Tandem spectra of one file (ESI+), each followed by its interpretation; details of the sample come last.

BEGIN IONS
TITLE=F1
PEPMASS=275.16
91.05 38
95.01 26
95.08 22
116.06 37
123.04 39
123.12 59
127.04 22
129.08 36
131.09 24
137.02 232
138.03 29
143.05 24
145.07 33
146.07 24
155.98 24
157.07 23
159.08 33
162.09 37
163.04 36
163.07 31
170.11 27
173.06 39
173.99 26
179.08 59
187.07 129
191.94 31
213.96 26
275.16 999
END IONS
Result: Best ion formula, uncertain: C17H23O3+. RT = 3.3 min.
Ranked candidates for C17H22O3 [M+H]+: nimbidiol, CC1(C)CCCC2(C)c3cc(O)c(O)cc3C(=O)CC12 (0.23); CC1(C)CCCC2(C)c3ccc(O)c(O)c3C(=O)CC12 (0.04); not listed (0.73)

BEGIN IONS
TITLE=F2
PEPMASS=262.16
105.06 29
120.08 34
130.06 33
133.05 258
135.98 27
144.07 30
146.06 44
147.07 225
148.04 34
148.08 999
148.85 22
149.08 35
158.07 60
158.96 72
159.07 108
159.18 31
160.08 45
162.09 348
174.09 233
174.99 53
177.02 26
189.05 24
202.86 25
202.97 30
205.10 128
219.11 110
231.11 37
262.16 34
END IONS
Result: Tentatively CNC(=O)Oc1ccc2c(c1)C1(C)CCN(C)C1N2 (C14H19N3O2, [M+H]+). Class: Indoles and derivatives. RT = 1.9 min.
Ranked candidates for C14H19N3O2 [M+H]+: CNC(=O)Oc1ccc2c(c1)C1(C)CCN(C)C1N2 (0.67); not listed (0.33)

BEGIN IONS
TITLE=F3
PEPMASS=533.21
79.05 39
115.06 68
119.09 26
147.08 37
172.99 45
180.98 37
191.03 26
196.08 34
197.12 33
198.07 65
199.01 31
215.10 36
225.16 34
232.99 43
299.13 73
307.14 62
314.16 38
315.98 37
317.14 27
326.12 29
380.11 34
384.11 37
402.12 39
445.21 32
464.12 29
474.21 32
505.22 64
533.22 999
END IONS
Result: Composition C29H34NaO8+; not identified further. Another ion of the same compound would help confirm this. RT = 3.7 min

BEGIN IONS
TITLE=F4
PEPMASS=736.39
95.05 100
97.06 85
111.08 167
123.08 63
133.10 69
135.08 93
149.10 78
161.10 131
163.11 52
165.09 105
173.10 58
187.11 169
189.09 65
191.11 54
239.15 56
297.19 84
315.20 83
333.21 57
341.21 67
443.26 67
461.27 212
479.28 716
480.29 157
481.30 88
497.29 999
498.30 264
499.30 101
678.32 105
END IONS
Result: Likely Elaterinide, CC(=O)OC(C)(C)C=CC(=O)C(C)(O)C1C(O)CC2(C)C3CC=C4C(C=C(OC5OC(CO)C(O)C(O)C5O)C(=O)C4(C)C)C3(C)C(=O)CC12C or a close isomer (C38H54O13, [M+NH4]+). Class: Steroids and steroid derivatives. RT = 2.9 min.
Ranked candidates for C38H54O13 [M+NH4]+: Elaterinide, CC(=O)OC(C)(C)C=CC(=O)C(C)(O)C1C(O)CC2(C)C3CC=C4C(C=C(OC5OC(CO)C(O)C(O)C5O)C(=O)C4(C)C)C3(C)C(=O)CC12C (0.34); not listed (0.66)

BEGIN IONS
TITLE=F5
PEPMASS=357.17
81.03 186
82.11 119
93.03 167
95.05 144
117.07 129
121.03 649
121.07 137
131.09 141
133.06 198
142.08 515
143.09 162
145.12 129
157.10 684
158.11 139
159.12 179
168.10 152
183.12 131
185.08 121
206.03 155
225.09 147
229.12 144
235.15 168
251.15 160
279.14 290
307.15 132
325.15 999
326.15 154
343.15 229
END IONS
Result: Composition C21H25O5+; not identified further. RT = 3.3 min

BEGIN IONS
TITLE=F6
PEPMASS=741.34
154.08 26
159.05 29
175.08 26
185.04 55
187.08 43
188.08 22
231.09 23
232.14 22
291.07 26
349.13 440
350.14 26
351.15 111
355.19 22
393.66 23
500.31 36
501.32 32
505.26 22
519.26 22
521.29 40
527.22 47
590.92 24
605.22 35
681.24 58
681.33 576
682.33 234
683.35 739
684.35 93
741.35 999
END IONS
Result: Likely Elaterinide, CC(=O)OC(C)(C)C=CC(=O)C(C)(O)C1C(O)CC2(C)C3CC=C4C(C=C(OC5OC(CO)C(O)C(O)C5O)C(=O)C4(C)C)C3(C)C(=O)CC12C or a close isomer (C38H54O13, [M+Na]+). Class: Steroids and steroid derivatives. RT = 2.9 min.
Ranked candidates for C38H54O13 [M+Na]+: Elaterinide, CC(=O)OC(C)(C)C=CC(=O)C(C)(O)C1C(O)CC2(C)C3CC=C4C(C=C(OC5OC(CO)C(O)C(O)C5O)C(=O)C4(C)C)C3(C)C(=O)CC12C (0.74); not listed (0.26)

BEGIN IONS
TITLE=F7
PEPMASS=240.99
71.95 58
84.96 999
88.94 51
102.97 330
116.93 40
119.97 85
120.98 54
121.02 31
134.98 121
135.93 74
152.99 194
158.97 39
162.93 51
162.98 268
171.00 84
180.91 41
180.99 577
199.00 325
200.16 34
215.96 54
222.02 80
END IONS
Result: Likely inorganic or metal-containing ion. RT = 3.8 min

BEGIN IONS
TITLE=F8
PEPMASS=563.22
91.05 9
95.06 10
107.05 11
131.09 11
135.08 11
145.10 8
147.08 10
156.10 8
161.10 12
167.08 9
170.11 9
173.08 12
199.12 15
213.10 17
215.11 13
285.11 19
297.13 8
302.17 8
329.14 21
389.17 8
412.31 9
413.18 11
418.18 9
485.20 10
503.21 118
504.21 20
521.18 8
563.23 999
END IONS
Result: Tentatively Nimbin, COC(=O)CC1C2(C)C3=C(C)C(c4ccoc4)CC3OC2C(OC(C)=O)C2C(C)(C(=O)OC)C=CC(=O)C21C (C30H36O9, [M+Na]+). RT = 3.8 min.
Ranked candidates for C30H36O9 [M+Na]+: Nimbin, COC(=O)CC1C2(C)C3=C(C)C(c4ccoc4)CC3OC2C(OC(C)=O)C2C(C)(C(=O)OC)C=CC(=O)C21C (0.56); not listed (0.44)

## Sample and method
Mass spectrometer: Maxis II HD Bruker q-TOF
Study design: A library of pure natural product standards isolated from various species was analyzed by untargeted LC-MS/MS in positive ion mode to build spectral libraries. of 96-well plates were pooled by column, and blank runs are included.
This injection: run type: standard
Dataset: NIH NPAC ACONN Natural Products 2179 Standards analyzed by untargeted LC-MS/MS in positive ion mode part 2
